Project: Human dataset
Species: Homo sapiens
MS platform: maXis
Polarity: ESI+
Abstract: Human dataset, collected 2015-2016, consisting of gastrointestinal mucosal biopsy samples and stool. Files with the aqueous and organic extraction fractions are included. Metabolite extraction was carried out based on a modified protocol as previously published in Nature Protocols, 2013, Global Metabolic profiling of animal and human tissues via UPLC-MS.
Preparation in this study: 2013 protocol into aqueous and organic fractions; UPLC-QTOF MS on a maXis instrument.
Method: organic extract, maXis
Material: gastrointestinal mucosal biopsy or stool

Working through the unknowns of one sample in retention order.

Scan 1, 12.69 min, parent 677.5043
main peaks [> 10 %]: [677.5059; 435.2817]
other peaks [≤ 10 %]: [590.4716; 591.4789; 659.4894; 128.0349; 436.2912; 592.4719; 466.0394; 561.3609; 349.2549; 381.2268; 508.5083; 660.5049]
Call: Ion formula probably C37H70N2NaO7+.
Peak formulas, by exact mass: m/z 677.5059 C37H70N2NaO7+ precursor; m/z 508.5083 C33H66NO2+; m/z 435.2817 C22H40N2NaO5+; m/z 128.0349 C5H6NO3+
Possible structures for C37H70N2O7 [M+Na]+ (probability): CC(C)CCCCCCCCCCCC(=O)OC(CCCCCCCCCCCC(C)C)CC(=O)NCC(=O)NC(CO)C(=O)O (0.40); something else (0.60)

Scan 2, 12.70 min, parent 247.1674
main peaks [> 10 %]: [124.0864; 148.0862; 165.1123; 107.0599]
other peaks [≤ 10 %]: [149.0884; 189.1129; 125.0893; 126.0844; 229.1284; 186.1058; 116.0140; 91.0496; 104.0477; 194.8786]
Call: Ion formula probably C12H19N6+.
Peak formulas, by exact mass: m/z 189.1129 C10H13N4+; m/z 165.1123 C8H13N4+; m/z 148.0862 C8H10N3+; m/z 124.0864 C6H10N3+; m/z 107.0599 C6H7N2+

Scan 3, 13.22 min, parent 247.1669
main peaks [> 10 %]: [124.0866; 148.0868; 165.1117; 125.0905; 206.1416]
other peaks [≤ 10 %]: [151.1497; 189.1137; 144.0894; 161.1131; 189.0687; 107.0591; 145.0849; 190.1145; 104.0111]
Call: The ion is C12H19N6+. This scan alone may not settle the call.
Peak formulas, by exact mass: m/z 189.1137 C10H13N4+; m/z 165.1117 C8H13N4+; m/z 148.0868 C8H10N3+; m/z 124.0866 C6H10N3+; m/z 107.0591 C6H7N2+

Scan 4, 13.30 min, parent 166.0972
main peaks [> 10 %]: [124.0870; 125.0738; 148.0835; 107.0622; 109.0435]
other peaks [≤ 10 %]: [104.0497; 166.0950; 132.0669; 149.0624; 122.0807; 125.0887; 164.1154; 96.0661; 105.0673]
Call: Likely formula C8H11N3O ([M+H]+, ion C8H12N3O+). This scan alone may not settle the call.
Peak formulas, by exact mass: m/z 124.0870 C6H10N3+; m/z 104.0497 C7H6N+

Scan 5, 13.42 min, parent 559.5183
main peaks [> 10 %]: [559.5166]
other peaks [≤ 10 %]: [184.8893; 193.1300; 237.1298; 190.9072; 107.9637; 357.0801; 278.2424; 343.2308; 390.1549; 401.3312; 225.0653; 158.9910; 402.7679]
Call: The ion is C34H68N2NaO2+. This ion alone may not settle the call.

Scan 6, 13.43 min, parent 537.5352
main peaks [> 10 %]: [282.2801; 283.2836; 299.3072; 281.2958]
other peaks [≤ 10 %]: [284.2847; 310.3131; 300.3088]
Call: Ion formula probably C34H69N2O2+. The call may need more than this one scan.
Peak formulas, by exact mass: m/z 299.3072 C18H39N2O+; m/z 282.2801 C18H36NO+; m/z 281.2958 C18H37N2+
Possible structures for C34H68N2O2 [M+H]+ (probability): N-[2-(hexadecanoylamino)ethyl]hexadecanamide, CCCCCCCCCCCCCCCC(=O)NCCNC(=O)CCCCCCCCCCCCCCC (0.48); something else (0.52)

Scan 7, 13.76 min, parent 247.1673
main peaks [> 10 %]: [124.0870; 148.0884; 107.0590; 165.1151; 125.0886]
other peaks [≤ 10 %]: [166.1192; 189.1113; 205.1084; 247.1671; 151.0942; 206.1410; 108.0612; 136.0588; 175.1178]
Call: Ion formula probably C16H23O2+. This scan alone may not settle the call.

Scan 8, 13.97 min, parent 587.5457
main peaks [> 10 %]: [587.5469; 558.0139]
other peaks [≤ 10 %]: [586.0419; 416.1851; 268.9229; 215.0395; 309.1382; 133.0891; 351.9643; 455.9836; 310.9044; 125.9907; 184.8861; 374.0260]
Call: Ion formula probably C36H72N2NaO2+. This ion alone may not settle the call.

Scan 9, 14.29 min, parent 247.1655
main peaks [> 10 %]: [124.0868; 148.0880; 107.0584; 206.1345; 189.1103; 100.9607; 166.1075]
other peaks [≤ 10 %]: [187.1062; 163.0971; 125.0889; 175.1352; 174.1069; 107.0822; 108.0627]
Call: Ion formula probably C11H23N2O4+.
Peak formulas, by exact mass: m/z 189.1103 C9H17O4+; m/z 187.1062 C8H15N2O3+; m/z 166.1075 C6H16NO4+; m/z 163.0971 C7H15O4+; m/z 107.0822 C3H11N2O2+

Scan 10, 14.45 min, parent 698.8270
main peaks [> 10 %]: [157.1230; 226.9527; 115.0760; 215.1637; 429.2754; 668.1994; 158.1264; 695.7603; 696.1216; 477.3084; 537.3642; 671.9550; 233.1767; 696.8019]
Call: Low-mass fragments fit 157.1230 C9H17O2+, 115.0760 C6H11O2+. No confident formula. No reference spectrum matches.

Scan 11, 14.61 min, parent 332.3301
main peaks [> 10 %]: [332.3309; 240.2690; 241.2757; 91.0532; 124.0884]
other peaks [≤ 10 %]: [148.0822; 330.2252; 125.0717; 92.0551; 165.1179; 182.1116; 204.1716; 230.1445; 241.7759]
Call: [M]+ of C23H42N; probably Benzyl-dimethyl-tetradecylammonium, CCCCCCCCCCCCCC[N+](C)(C)Cc1ccccc1 or a near isomer. Class: Benzene and substituted derivatives. This scan alone may not settle the call.
Peak formulas, by exact mass: m/z 332.3309 C23H42N+ precursor; m/z 240.2690 C16H34N+; m/z 91.0532 C7H7+
Possible structures for C23H42N [M]+ (probability): Benzyl-dimethyl-tetradecylammonium, CCCCCCCCCCCCCC[N+](C)(C)Cc1ccccc1 (0.79); something else (0.21)

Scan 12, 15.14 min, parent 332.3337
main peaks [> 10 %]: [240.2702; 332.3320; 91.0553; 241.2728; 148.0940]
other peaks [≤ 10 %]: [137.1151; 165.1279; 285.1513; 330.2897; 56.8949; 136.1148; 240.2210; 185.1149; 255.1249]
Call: Candidate ion formulas, none certain: C23H42N+ (score 0.13, explains 30%). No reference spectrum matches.

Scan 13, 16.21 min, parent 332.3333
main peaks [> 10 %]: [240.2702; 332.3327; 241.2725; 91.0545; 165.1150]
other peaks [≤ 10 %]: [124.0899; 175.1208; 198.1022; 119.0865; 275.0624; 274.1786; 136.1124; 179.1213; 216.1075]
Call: [M]+ of C23H42N; a weak lead is Benzyl-dimethyl-tetradecylammonium, CCCCCCCCCCCCCC[N+](C)(C)Cc1ccccc1 or something close to it. This scan alone may not settle the call.
Peak formulas, by exact mass: m/z 332.3327 C23H42N+ precursor; m/z 240.2702 C16H34N+; m/z 136.1124 C9H14N+; m/z 119.0865 C9H11+; m/z 91.0545 C7H7+
Possible structures (probability): Benzyl-dimethyl-tetradecylammonium, CCCCCCCCCCCCCC[N+](C)(C)Cc1ccccc1 as [M]+ (0.53); N-benzylhexadecan-1-amine, CCCCCCCCCCCCCCCCNCc1ccccc1 as [M+H]+ (0.05); Piptamine(antibiotic), CCCCCCCCCCCCCCCN(C)Cc1ccccc1 as [M+H]+ (0.04); something else (0.38)

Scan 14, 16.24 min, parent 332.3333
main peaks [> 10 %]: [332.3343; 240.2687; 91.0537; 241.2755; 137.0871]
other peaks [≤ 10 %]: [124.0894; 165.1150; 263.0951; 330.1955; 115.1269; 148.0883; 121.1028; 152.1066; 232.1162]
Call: Candidate ion formulas, none certain: C23H42N+ (score 0.34, explains 41%). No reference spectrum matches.

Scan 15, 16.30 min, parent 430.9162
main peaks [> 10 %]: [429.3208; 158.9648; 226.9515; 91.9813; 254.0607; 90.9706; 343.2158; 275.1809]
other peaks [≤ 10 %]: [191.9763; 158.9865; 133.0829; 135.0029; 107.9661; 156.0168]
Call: Reads as inorganic or metal-containing ion. This scan alone may not settle the call.

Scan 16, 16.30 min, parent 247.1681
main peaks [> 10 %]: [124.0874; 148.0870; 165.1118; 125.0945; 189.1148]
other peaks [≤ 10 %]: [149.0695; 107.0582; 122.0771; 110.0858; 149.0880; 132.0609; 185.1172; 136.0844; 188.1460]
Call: Ion formula probably C16H23O2+. This scan alone may not settle the call.
Peak formulas, by exact mass: m/z 125.0945 C8H13O+

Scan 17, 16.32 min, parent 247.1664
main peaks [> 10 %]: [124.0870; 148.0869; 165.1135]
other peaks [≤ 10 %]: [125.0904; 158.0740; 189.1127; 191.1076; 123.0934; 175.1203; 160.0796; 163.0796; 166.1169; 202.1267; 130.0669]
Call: Ion formula probably C12H19N6+. The call may need more than this one scan.
Peak formulas, by exact mass: m/z 189.1127 C10H13N4+; m/z 165.1135 C8H13N4+; m/z 148.0869 C8H10N3+; m/z 124.0870 C6H10N3+

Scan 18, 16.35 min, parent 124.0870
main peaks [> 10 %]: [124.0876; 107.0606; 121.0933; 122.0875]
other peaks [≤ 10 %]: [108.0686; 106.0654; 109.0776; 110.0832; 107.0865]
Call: Likely formula C6H9N3 ([M+H]+, ion C6H10N3+).

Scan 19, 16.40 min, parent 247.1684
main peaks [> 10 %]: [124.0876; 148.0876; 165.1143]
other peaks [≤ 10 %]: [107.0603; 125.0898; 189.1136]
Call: Ion formula probably C12H19N6+.
Peak formulas, by exact mass: m/z 189.1136 C10H13N4+; m/z 165.1143 C8H13N4+; m/z 148.0876 C8H10N3+; m/z 124.0876 C6H10N3+; m/z 107.0603 C6H7N2+

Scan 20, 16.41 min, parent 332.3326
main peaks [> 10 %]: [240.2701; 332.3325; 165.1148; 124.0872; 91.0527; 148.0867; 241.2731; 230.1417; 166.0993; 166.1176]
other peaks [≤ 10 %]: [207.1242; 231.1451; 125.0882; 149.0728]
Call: [M]+ of C23H42N; a weak lead is Benzyl-dimethyl-tetradecylammonium, CCCCCCCCCCCCCC[N+](C)(C)Cc1ccccc1 or something close to it.

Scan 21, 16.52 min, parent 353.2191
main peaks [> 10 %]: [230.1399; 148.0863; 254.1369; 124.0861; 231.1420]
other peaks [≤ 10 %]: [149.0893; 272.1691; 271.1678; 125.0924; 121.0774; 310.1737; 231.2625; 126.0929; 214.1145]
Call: Ion formula probably C18H25N8+.
Peak formulas, by exact mass: m/z 271.1678 C14H19N6+; m/z 230.1399 C12H16N5+; m/z 148.0863 C8H10N3+; m/z 124.0861 C6H10N3+

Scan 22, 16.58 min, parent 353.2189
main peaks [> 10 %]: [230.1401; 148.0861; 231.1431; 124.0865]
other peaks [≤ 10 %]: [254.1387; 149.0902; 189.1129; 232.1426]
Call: Candidate ion formulas, none certain: C17H29N4O4+ (score 0.17, explains 74%). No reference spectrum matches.
